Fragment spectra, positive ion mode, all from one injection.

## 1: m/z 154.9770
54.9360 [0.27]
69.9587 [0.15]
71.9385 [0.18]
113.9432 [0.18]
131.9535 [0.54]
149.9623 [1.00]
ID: Reads as inorganic or metal-containing ion. Confidence 0.80. tR 0.2 min.

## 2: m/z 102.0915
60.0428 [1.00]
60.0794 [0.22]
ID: Tentative composition C5H12NO+. Some main peaks are unassigned, so the spectrum may be mixed. tR 0.3 min.

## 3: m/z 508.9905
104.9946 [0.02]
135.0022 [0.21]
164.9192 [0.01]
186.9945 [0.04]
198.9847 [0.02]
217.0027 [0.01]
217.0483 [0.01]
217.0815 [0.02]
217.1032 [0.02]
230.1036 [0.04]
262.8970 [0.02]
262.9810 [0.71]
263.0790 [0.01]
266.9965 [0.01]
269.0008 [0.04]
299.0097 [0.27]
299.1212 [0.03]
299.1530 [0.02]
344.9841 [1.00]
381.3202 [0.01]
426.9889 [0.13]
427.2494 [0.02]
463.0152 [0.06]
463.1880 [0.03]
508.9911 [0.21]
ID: Reads as inorganic or metal-containing ion. Confidence 0.80. tR 0.4 min.

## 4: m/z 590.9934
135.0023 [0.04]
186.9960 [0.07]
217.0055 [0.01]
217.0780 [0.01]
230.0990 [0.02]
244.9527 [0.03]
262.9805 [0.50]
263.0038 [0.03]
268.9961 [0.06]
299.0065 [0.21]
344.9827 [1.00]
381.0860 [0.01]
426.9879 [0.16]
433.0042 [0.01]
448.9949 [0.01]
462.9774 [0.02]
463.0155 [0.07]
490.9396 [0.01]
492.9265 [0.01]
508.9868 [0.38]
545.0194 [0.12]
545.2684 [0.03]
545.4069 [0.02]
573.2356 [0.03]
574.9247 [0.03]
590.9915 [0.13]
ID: Reads as inorganic or metal-containing ion. Confidence 0.80. tR 0.4 min.

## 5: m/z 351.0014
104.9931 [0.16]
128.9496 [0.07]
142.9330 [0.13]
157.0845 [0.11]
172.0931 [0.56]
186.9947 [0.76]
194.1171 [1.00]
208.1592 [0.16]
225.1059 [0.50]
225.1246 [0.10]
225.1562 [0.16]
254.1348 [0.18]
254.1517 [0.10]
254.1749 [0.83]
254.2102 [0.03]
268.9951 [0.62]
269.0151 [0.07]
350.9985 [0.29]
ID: Reads as salt cluster ion (C8H12O8Na5+). A better scan would help confirm this. Confidence 0.84. tR 0.4 min.

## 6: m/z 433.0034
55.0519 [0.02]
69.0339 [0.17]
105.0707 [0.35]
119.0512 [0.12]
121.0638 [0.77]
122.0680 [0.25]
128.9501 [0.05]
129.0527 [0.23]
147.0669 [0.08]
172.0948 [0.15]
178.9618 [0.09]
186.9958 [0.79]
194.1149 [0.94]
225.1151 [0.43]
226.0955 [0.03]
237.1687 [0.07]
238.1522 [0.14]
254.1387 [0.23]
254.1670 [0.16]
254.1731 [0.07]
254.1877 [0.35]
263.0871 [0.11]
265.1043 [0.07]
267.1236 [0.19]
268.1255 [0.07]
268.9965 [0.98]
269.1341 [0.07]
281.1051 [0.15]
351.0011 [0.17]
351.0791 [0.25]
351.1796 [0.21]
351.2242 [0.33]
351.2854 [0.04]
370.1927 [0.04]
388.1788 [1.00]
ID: Reads as salt cluster ion (C10H15O10Na6+). A better scan would help confirm this. Confidence 0.81. tR 0.4 min.

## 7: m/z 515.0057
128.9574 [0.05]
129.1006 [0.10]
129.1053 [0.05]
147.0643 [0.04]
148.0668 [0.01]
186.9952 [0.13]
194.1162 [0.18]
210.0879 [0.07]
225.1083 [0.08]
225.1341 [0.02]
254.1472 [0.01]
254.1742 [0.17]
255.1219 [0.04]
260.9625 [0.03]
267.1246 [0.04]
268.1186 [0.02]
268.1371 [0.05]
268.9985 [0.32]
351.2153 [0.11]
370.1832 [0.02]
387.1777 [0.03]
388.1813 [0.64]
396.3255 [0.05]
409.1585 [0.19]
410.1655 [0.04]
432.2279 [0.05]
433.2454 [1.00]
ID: Reads as inorganic or metal-containing ion. A better scan would help confirm this. Confidence 0.67. tR 0.5 min.

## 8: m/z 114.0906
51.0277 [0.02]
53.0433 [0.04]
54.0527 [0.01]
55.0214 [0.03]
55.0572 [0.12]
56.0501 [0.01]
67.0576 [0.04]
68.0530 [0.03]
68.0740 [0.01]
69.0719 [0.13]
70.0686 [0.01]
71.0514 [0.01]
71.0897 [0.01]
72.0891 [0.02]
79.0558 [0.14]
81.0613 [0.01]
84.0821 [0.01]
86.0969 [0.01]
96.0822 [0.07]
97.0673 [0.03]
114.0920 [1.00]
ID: Tentative composition C6H12NO+. This spectrum alone may not be enough to confirm it. tR 0.5 min.

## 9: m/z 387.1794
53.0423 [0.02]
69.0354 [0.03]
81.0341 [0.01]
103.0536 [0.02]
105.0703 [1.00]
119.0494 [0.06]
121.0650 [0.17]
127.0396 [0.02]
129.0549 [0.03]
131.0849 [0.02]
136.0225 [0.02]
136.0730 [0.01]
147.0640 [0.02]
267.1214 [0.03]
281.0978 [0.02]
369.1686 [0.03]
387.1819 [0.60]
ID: [M+H]+ of C22H26O6; best candidate, uncertain: Cc1ccc(C2OC3COC(c4ccc(C)cc4)OC3C(C(O)CO)O2)cc1. Confidence 0.61. tR 0.5 min.
Structure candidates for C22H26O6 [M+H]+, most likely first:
  0.61 Cc1ccc(C2OC3COC(c4ccc(C)cc4)OC3C(C(O)CO)O2)cc1
  0.05 Cc1ccc(COC2OC3COC(c4ccc(C)cc4)OC3C(O)C2O)cc1
  0.34 something else
Peak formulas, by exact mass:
  105.0703: C8H9+
  119.0494: C8H7O+
  121.0650: C8H9O+
  387.1819: C22H27O6+ (precursor)

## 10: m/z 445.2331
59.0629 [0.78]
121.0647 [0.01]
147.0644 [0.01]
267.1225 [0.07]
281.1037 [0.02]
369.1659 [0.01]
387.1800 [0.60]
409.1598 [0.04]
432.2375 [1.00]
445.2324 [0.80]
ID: Tentative composition C24H33N2O6+. This ion alone may not settle the call. Some main peaks are unassigned, so the spectrum may be mixed. tR 0.5 min.

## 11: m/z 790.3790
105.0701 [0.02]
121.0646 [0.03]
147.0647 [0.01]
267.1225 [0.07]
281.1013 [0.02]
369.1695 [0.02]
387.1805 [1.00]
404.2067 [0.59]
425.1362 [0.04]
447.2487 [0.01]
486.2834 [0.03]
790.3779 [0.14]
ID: [2M+NH4]+ of C22H26O6; best candidate, uncertain: Cc1ccc(C2OC3COC(c4ccc(C)cc4)OC3C(C(O)CO)O2)cc1. This ion alone may not settle the call. Confidence 0.53. tR 0.5 min.
Peak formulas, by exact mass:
  267.1225: C14H19O5+
  387.1805: C22H27O6+
  404.2067: C22H30NO6+
  790.3779: C44H56NO12+ (precursor)

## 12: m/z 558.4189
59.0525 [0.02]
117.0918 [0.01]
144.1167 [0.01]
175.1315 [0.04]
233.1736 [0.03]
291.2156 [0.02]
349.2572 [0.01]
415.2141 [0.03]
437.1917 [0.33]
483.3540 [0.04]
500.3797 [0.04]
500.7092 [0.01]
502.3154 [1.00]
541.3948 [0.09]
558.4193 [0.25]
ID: Tentative composition C27H60NO10+. Some main peaks are unassigned, so the spectrum may be mixed. tR 0.6 min.

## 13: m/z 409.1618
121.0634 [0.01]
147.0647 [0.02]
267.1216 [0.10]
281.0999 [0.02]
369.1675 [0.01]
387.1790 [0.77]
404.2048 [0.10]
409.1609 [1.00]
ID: Tentative composition C22H26NaO6+. This ion alone may not settle the call. tR 0.6 min.

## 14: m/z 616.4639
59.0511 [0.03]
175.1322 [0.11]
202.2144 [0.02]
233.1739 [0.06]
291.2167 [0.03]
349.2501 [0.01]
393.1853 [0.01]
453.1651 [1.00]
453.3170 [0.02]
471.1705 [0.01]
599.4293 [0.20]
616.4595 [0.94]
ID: Tentative composition C30H66NO11+. tR 0.7 min.

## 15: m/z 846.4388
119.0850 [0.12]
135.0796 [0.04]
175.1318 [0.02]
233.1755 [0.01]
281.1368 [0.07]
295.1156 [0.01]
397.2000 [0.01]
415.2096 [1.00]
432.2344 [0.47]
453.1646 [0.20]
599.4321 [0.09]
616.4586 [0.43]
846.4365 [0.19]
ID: Tentative composition C48H64NO12+. This ion alone may not settle the call. tR 0.7 min.

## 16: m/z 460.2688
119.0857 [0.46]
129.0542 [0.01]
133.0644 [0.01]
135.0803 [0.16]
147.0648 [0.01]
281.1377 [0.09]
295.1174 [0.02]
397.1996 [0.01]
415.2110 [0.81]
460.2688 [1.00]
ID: Tentative composition C26H38NO6+. Confidence 0.59. tR 0.8 min.
Peak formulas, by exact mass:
  119.0857: C9H11+
  135.0803: C9H11O+
  281.1377: C15H21O5+
  415.2110: C24H31O6+ loss of C2H7N
  460.2688: C26H38NO6+ (precursor)

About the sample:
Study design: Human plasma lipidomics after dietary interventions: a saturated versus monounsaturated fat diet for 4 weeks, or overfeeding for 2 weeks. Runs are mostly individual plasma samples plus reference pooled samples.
Run type: pooled QC
Dataset: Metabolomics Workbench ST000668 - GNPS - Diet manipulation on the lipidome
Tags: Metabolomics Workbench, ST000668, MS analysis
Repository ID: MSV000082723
